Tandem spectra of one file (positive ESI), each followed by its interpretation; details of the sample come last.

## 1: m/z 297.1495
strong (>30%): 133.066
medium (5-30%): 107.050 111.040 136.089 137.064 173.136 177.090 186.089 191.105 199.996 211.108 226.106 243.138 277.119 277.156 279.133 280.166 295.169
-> Ion formula C19H21O3+; adduct and structure open. A better scan would help confirm this. Retention 3.1 min.

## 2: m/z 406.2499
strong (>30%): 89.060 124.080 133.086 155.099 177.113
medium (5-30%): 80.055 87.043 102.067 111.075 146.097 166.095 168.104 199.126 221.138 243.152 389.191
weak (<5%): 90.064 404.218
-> By mass alone: 146.097 C10H12N+, 89.060 C4H9O2+, 87.043 C4H7O2+. Retention 3.1 min.

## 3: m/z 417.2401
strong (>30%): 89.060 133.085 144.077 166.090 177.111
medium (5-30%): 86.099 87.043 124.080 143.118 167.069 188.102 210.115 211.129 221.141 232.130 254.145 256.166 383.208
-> By mass alone: 143.118 C7H15N2O+, 89.060 C4H9O2+. Retention 3.1 min.

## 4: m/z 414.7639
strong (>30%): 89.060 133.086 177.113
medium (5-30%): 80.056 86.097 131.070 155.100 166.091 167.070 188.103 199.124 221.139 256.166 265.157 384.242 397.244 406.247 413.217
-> By mass alone: 131.070 C6H11O3+, 89.060 C4H9O2+. Retention 3.1 min.

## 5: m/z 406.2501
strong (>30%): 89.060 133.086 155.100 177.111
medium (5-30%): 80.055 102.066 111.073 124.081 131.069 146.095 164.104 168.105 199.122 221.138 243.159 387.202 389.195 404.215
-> By mass alone: 102.066 C3H8N3O+, 89.060 C4H9O2+. Retention 3.1 min.

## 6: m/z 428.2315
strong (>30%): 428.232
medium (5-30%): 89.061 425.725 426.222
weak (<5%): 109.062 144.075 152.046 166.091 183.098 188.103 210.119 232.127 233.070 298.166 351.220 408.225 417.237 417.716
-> Precursor loses HF to 408.225. Retention 3.1 min.

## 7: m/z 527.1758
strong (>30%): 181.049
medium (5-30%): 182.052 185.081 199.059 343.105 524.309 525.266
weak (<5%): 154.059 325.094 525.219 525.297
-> C24H31O13+; most likely C24H30O13 as [M+H]+. No structure assigned. A better scan would help confirm this. (p = 0.78). Retention 3.1 min.
Peaks:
181.049 = C9H9O4+
185.081 = C9H13O4+
Candidates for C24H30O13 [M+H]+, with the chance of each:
COc1cc(C(=O)OCC2OC(Oc3cc(OC)c(OC)c(OC)c3)C(O)C(O)C2O)cc(OC)c1O 0.19
COc1cc(OC)c(OC2OC(COC(=O)c3cc(OC)c(O)c(OC)c3)C(O)C(O)C2O)c(OC)c1 (in silico) 0.03
something else 0.78

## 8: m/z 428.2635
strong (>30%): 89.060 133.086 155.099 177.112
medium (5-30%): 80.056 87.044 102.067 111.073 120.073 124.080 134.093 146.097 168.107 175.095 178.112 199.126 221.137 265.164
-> Ion formula probably C22H38NO7+. A better scan would help confirm this. (p = 0.81). Retention 3.1 min.
Peaks:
87.044 = C4H7O2+
89.060 = C4H9O2+
146.097 = C10H12N+
265.164 = C12H25O6+

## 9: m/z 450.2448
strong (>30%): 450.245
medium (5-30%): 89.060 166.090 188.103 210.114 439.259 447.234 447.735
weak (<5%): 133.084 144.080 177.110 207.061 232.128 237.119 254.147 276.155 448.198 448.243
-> Ion formula probably C22H37NNaO7+. Another ion of the same compound would help confirm this. Retention 3.1 min.

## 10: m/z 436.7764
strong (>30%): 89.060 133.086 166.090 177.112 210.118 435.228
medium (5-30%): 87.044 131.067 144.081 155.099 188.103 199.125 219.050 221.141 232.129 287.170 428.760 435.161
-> By mass alone: 144.081 C10H10N+, 89.060 C4H9O2+, 87.044 C4H7O2+. Retention 3.1 min.

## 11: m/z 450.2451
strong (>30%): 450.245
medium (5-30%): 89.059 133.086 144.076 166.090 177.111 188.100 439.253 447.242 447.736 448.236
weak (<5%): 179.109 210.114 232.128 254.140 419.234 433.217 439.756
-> Ion formula probably C22H37NNaO7+. Another ion of the same compound would help confirm this. Retention 3.2 min.

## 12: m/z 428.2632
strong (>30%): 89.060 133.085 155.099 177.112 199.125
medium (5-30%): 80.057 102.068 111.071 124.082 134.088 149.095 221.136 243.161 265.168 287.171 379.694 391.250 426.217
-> Ion formula probably C22H38NO7+. A better scan would help confirm this. (p = 0.81). Retention 3.2 min.
Peaks:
89.060 = C4H9O2+
149.095 = C10H13O+
265.168 = C15H23NO3+•

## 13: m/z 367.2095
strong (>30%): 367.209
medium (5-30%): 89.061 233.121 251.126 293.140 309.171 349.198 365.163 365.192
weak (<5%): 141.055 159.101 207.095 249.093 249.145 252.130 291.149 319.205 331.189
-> Ion formula probably C18H32NaO6+. Retention 3.2 min.

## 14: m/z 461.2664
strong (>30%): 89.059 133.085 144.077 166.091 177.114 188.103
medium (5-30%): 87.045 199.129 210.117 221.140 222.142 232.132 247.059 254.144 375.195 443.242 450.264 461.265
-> By mass alone: 89.059 C4H9O2+. Retention 3.2 min.

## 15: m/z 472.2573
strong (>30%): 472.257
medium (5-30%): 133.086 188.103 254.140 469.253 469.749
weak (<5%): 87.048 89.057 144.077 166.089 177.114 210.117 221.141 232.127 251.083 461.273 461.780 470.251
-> Unknown. Retention 3.2 min.

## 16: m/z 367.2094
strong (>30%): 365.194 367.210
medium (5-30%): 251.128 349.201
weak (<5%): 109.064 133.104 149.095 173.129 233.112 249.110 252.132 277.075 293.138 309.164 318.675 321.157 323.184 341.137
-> Ion formula probably C18H32NaO6+. A better scan would help confirm this. Retention 3.2 min.

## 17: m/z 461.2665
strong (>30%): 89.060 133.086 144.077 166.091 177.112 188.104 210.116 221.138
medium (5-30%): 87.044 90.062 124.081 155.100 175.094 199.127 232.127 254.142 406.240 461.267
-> By mass alone: 87.044 C4H7O2+. Retention 3.2 min.

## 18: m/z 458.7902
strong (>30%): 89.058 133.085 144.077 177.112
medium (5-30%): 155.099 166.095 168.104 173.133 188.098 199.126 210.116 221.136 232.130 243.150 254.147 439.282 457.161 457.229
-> By mass alone: 173.133 C13H17+. Retention 3.2 min.

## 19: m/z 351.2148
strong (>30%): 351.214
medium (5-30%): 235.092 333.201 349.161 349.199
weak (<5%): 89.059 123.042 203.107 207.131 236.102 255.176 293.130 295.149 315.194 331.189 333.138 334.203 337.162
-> Ion formula probably C20H31O5+. A better scan would help confirm this. Retention 3.2 min.

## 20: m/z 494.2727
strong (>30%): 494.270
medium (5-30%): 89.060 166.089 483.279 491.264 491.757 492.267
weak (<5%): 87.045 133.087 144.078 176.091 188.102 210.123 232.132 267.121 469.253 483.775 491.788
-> Ion formula probably C24H41NNaO8+. Another ion of the same compound would help confirm this. Retention 3.2 min.

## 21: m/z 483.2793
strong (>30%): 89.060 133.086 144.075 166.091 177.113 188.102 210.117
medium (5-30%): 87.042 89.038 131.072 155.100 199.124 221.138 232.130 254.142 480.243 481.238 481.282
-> By mass alone: 89.060 C4H9O2+, 89.038 C7H5+. Retention 3.2 min.

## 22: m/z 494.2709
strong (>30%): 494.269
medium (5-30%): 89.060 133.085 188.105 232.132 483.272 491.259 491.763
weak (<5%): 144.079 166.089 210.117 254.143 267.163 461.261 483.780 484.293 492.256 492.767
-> Ion formula probably C24H41NNaO8+. Another ion of the same compound would help confirm this. Retention 3.2 min.

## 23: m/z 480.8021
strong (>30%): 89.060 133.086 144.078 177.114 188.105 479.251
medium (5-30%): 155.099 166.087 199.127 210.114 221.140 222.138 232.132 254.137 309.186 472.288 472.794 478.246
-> By mass alone: 89.060 C4H9O2+. Retention 3.2 min.

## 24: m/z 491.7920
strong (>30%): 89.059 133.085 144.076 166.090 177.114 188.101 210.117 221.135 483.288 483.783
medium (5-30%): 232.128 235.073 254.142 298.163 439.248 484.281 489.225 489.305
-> By mass alone: 144.076 C5H10N3O2+, 89.059 C4H9O2+. Retention 3.2 min.

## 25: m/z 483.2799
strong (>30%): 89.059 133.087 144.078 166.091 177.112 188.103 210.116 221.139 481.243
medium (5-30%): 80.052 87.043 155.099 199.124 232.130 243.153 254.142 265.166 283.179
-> Ion formula probably C22H43O11+. Another ion of the same compound would help confirm this. Retention 3.3 min.
